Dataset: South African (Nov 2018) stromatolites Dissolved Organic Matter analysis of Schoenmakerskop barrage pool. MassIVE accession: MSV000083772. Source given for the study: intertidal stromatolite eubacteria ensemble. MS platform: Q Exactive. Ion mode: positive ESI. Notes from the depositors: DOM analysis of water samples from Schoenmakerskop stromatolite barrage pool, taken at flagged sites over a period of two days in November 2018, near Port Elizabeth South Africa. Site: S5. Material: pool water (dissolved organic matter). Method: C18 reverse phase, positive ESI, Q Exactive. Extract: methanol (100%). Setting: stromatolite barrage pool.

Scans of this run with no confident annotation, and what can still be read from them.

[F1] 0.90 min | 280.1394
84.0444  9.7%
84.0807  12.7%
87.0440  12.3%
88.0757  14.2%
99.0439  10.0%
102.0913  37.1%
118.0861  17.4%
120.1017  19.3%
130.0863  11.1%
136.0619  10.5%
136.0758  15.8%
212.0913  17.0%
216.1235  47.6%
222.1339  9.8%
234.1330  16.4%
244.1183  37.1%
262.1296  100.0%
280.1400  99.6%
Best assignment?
Ion C11H22NO7+, likely [M+H]+ of C11H21NO7; structure open. (p = 0.72).
Assigned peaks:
280.1400 = C11H22NO7+ (precursor)
244.1183 = C11H18NO5+ (2 H2O lost)
234.1330 = C10H20NO5+ (CH2O2 lost)
222.1339 = C9H20NO5+ (C2H2O2 lost)
216.1235 = C10H18NO4+ (CH2O2 + H2O lost)
212.0913 = C10H14NO4+ (CH8O3 lost)
136.0758 = C8H10NO+
130.0863 = C6H12NO2+
120.1017 = C5H14NO2+
118.0861 = C5H12NO2+
102.0913 = C5H12NO+
99.0439 = C5H7O2+
88.0757 = C4H10NO+
87.0440 = C4H7O2+
84.0807 = C5H10N+
84.0444 = C4H6NO+
Structure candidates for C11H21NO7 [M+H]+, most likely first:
CC(C)C(NC(C=O)C(O)C(O)C(O)CO)C(=O)O, p=0.07
N-(1-Deoxy-1-fructosyl)valine, CC(C)C(NCC1(O)OC(CO)C(O)C1O)C(=O)O, p=0.06
CC(C)C(NCC(=O)C(O)C(O)C(O)CO)C(=O)O, p=0.05
N-(1-deoxy-fructopyranos-1-yl)-valine betaine, CC(C)C(NCC1(O)OCC(O)C(O)C1O)C(=O)O, p=0.04
something else, p=0.78

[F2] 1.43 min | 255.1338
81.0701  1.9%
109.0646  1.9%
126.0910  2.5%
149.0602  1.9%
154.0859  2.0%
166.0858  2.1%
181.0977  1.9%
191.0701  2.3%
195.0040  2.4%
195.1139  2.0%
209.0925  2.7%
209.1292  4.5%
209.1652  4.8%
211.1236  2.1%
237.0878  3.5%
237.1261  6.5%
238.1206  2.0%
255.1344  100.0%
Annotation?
Ion formula probably C12H19N2O4+. (p = 0.60).
Assigned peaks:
255.1344 = C12H19N2O4+ (precursor)
209.1292 = C11H17N2O2+ (CH2O2 lost)
209.0925 = C10H13N2O3+ (C2H6O lost)
191.0701 = C11H11O3+ (CH8N2O lost)
181.0977 = C9H13N2O2+ (C3H6O2 lost)
166.0858 = C9H12NO2+ (C3H7NO2 lost)
154.0859 = C8H12NO2+
149.0602 = C9H9O2+
126.0910 = C7H12NO+
109.0646 = C7H9O+
81.0701 = C6H9+

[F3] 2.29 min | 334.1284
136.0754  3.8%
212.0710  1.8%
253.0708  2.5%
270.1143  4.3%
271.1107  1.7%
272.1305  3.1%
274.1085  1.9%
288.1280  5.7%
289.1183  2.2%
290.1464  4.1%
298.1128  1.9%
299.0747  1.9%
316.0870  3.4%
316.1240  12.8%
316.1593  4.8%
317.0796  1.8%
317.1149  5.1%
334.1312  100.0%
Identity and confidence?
Low-mass fragments fit 136.0754 C8H10NO+. Often a marker: 136.0754 (tyrosine immonium); isomers are possible.

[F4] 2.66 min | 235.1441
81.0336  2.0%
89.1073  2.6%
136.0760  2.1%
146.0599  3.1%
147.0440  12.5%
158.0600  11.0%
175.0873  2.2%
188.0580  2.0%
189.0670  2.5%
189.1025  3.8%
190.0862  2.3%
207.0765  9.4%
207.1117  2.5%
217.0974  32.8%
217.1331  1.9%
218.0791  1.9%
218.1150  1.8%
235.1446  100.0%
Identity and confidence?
Ion C13H19N2O2+, likely [M+H]+ of C13H18N2O2; structure open.

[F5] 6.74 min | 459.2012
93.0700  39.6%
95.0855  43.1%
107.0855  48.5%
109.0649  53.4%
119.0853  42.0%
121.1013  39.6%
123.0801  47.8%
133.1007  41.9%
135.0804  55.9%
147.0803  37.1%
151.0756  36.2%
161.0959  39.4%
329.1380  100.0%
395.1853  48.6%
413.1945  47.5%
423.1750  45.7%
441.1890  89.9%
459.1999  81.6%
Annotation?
Ion formula probably C25H31O8+. (p = 0.79).
Assigned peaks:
459.1999 = C25H31O8+ (precursor)
413.1945 = C24H29O6+ (CH2O2 lost)
395.1853 = C24H27O5+ (CH2O2 + H2O lost)
329.1380 = C19H21O5+
161.0959 = C11H13O+
151.0756 = C9H11O2+
147.0803 = C10H11O+
119.0853 = C9H11+
109.0649 = C7H9O+
107.0855 = C8H11+
95.0855 = C7H11+
93.0700 = C7H9+

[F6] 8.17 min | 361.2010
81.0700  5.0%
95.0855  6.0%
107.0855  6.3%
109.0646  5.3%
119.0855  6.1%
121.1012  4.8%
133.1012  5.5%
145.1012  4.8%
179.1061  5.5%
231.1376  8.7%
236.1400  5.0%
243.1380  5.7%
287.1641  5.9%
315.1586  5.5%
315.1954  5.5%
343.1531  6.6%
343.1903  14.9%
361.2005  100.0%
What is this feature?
Ion C21H29O5+, likely [M+H]+ of C21H28O5; structure open. (p = 0.74).
Assigned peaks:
361.2005 = C21H29O5+ (precursor)
343.1903 = C21H27O4+ (H2O lost)
315.1954 = C20H27O3+ (CH2O2 lost)
315.1586 = C19H23O4+ (C2H6O lost)
287.1641 = C18H23O3+ (C3H6O2 lost)
243.1380 = C16H19O2+
236.1400 = C14H20O3+•
231.1376 = C15H19O2+
179.1061 = C11H15O2+
145.1012 = C11H13+
119.0855 = C9H11+
109.0646 = C7H9O+
107.0855 = C8H11+
95.0855 = C7H11+
81.0700 = C6H9+

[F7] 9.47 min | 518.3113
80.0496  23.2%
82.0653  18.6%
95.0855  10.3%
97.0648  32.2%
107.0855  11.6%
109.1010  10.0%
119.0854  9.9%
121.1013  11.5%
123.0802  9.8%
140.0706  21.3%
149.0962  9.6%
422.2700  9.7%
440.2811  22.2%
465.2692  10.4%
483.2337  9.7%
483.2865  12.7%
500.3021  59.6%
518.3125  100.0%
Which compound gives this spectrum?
Ion formula probably C29H44NO7+. (p = 0.78).
Assigned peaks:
518.3125 = C29H44NO7+ (precursor)
422.2700 = C27H36NO3+ (C2H8O4 lost)
149.0962 = C10H13O+
140.0706 = C7H10NO2+
119.0854 = C9H11+
109.1010 = C8H13+
107.0855 = C8H11+
97.0648 = C6H9O+
95.0855 = C7H11+
82.0653 = C5H8N+
80.0496 = C5H6N+

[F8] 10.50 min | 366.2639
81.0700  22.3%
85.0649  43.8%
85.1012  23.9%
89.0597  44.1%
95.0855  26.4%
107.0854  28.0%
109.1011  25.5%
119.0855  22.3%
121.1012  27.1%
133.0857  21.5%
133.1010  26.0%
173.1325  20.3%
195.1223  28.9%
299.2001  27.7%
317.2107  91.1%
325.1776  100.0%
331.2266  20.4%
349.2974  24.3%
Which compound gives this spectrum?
Ion C21H36NO4+, likely [M+NH4]+ of C21H32O4; structure open. (p = 0.97).
Assigned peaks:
331.2266 = C21H31O3+ (H2O + NH3 lost)
317.2107 = C20H29O3+ (CH7NO lost)
299.2001 = C20H27O2+ (CH9NO2 lost)
173.1325 = C13H17+
119.0855 = C9H11+
109.1011 = C8H13+
107.0854 = C8H11+
95.0855 = C7H11+
85.1012 = C6H13+
85.0649 = C5H9O+
81.0700 = C6H9+

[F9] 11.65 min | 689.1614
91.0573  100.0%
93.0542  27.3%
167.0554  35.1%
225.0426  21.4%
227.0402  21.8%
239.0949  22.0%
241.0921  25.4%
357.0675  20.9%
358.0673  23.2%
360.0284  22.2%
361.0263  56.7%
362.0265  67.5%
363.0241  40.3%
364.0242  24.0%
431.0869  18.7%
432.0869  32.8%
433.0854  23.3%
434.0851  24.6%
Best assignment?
Low-mass fragments fit 93.0542 C3H9O3+.

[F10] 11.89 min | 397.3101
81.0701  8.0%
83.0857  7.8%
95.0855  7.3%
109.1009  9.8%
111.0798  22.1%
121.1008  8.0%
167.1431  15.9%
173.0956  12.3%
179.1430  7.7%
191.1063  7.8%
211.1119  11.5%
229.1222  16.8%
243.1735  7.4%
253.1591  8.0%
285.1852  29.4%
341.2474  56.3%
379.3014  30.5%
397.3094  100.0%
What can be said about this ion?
Ion formula probably C27H41O2+. (p = 0.85).
Assigned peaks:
397.3094 = C27H41O2+ (precursor)
341.2474 = C23H33O2+ (C4H8 lost)
285.1852 = C19H25O2+
253.1591 = C18H21O+
243.1735 = C17H23O+
229.1222 = C15H17O2+
211.1119 = C15H15O+
191.1063 = C12H15O2+
179.1430 = C12H19O+
173.0956 = C12H13O+
167.1431 = C11H19O+
111.0798 = C7H11O+
109.1009 = C8H13+
95.0855 = C7H11+
83.0857 = C6H11+
81.0701 = C6H9+

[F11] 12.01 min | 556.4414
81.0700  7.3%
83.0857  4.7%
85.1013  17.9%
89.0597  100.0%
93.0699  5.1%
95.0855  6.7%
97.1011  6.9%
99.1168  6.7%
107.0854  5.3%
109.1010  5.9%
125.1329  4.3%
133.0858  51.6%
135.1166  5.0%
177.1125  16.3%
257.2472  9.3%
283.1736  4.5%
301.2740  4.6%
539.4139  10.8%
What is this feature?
[M+NH4]+ of C28H58O9; a weak lead is Octaethylene glycol monododecyl ether, CCCCCCCCCCCCOCCOCCOCCOCCOCCOCCOCCOCCO or something close to it. Class: Organooxygen compounds. (p = 0.53).
Assigned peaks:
539.4139 = C28H59O9+ (NH3 lost)
301.2740 = C18H37O3+
257.2472 = C16H33O2+
177.1125 = C8H17O4+
135.1166 = C10H15+
125.1329 = C9H17+
109.1010 = C8H13+
107.0854 = C8H11+
99.1168 = C7H15+
97.1011 = C7H13+
95.0855 = C7H11+
93.0699 = C7H9+
89.0597 = C4H9O2+
85.1013 = C6H13+
83.0857 = C6H11+
81.0700 = C6H9+
Structure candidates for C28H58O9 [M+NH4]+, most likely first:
Octaethylene glycol monododecyl ether, CCCCCCCCCCCCOCCOCCOCCOCCOCCOCCOCCOCCO, p=0.34
something else, p=0.66
